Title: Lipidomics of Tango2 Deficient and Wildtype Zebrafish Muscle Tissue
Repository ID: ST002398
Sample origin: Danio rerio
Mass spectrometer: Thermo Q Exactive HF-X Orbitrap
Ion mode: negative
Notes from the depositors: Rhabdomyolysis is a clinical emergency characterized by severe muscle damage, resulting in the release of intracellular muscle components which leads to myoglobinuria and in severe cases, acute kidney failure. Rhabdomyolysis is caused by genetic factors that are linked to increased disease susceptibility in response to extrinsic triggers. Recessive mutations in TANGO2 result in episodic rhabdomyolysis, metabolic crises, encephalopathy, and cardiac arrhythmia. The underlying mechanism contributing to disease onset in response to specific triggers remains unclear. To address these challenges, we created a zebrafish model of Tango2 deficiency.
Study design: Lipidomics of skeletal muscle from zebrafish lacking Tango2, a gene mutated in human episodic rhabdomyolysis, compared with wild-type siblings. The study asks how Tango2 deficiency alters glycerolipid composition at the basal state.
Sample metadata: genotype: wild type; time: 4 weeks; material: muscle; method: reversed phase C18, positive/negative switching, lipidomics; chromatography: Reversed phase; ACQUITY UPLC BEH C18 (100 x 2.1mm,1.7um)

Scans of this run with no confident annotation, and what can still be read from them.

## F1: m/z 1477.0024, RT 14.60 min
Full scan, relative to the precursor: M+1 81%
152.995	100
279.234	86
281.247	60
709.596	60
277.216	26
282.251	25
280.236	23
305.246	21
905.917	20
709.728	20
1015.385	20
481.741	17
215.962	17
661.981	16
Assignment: Tentative composition C83H145O17P2-. What was isolated is the M+1 isotope of that ion.

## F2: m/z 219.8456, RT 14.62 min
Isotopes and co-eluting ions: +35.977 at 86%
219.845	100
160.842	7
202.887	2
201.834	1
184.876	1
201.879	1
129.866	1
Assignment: Reads as inorganic or metal-containing ion. (p = 0.80)

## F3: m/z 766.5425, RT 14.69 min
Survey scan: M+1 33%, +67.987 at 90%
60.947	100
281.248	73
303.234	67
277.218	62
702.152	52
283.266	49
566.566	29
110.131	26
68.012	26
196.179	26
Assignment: Ion formula C43H77NO8P-; adduct and structure open. A better scan would help confirm this.
